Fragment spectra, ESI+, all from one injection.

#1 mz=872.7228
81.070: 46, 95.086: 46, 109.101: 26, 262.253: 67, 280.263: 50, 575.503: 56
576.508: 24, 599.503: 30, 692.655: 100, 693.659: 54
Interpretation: Unassigned. RT = 366 s

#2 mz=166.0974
83.061: 7 C4H7N2+ (C4H5NO lost), 124.087: 100 C6H10N3+ (C2H2O lost), 125.071: 8 C6H9N2O+ (C2H3N lost), 125.082: 32, 125.090: 6, 148.087: 5 C8H10N3+ (H2O lost)
166.097: 30 C8H12N3O+ (precursor)
Interpretation: C8H12N3O+; most likely C8H11N3O as [M+H]+. No structure assigned. RT = 366 s.
Chance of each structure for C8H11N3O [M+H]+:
- N-(2,5-dimethylpyrimidin-4-yl)acetamide, CC(=O)Nc1nc(C)ncc1C (in silico) 9%
- CC(=O)Nc1cnc(C)nc1C (in silico) 4%
- CC(=O)Nc1nc(C)cnc1C (in silico) 4%
- none of these 83%

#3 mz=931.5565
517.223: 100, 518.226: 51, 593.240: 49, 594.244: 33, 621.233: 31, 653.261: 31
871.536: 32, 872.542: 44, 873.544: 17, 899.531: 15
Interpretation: Mass differences fit CH4O to 899.531, C2H4O2 to 871.536. RT = 365 s

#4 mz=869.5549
459.216: 36, 460.222: 31 C27H30N3O4+, 519.238: 22 C32H31N4O3+, 531.240: 19 C33H31N4O3+, 533.254: 100 C33H33N4O3+, 534.258: 28
592.268: 47 C35H36N4O5+•, 593.276: 84 C35H37N4O5+, 594.279: 23, 869.557: 22 C55H73N4O5+ (precursor)
Interpretation: Tentative composition C55H73N4O5+. RT = 363 s.
Chance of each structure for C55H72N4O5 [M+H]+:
- C=Cc1c(C)c2cc3nc(c4c5[nH]c(cc6nc(cc1[nH]2)C(C)=C6CC)c(C)c5C(=O)C4C(=O)OC)C(CCC(=O)OCC=C(C)CCC=C(C)CCCC(C)CCCC(C)C)C3C (in silico) 13%
- none of these 87%

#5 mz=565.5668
281.295: 32 C18H37N2+, 282.278: 100 C18H36NO+, 283.282: 25, 299.305: 23 C18H39N2O+, 309.326: 31 C20H41N2+, 310.309: 98 C20H40NO+
311.313: 26, 327.337: 17 C20H43N2O+, 328.340: 6, 565.566: 10 C36H73N2O2+ (precursor)
Interpretation: Likely N-[2-(hexadecanoylamino)ethyl]octadecanamide, CCCCCCCCCCCCCCCCCC(=O)NCCNC(=O)CCCCCCCCCCCCCCC or a close isomer (C36H72N2O2, [M+H]+). Likely class: Fatty Acyls. RT = 366 s.
Chance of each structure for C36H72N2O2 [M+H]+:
- N-[2-(hexadecanoylamino)ethyl]octadecanamide, CCCCCCCCCCCCCCCCCC(=O)NCCNC(=O)CCCCCCCCCCCCCCC 73%
- none of these 27%

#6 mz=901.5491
535.233: 13 C32H31N4O4+, 545.218: 10 C33H29N4O4+, 547.235: 14 C33H31N4O4+, 563.243: 20 C36H35O6+, 591.224: 26 C34H31N4O6+, 592.230: 13 C34H32N4O6+•
622.240: 13 C35H34N4O7+•, 623.250: 100 C35H35N4O7+, 624.254: 42, 901.560: 10
Interpretation: Tentative composition C55H73N4O7+. Likely class: Tetrapyrroles and derivatives. RT = 365 s.
Chance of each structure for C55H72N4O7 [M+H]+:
- C=CC1=C(C)C2=NC1=CC1=NC(=C(CC)C1=CO)C=c1[nH]c3c(c1C)C(=O)C(O)(C(=O)OC)C=3C1=NC(=C2)C(C)C1CCC(=O)OCC=C(C)CCCC(C)CCCC(C)CCCC(C)C 25%
- none of these 75%

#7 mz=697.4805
81.070: 51 C6H9+, 93.071: 20 C7H9+, 95.086: 50 C7H11+, 107.086: 10 C8H11+, 109.102: 25, 119.087: 25
121.102: 10 C9H13+, 337.280: 18, 599.505: 100 C39H67O4+ (H3PO4 lost), 600.507: 66
Interpretation: A weak lead: PA 36:4, C39H69O8P, [M+H]+. RT = 364 s

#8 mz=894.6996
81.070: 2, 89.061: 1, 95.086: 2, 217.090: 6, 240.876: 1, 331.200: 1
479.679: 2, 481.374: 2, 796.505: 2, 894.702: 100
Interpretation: Not annotated. RT = 366 s

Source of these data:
Sample origin: Zea mays with Bacillus subtilis
Instrument: Q-Exactive
Preparation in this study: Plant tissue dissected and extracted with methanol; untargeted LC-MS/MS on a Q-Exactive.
Material: corn plant tissue
Extract: methanol
Treatment: Bacillus subtilis inoculation
Data set: Corn-Bacillus Interaction V
Keywords: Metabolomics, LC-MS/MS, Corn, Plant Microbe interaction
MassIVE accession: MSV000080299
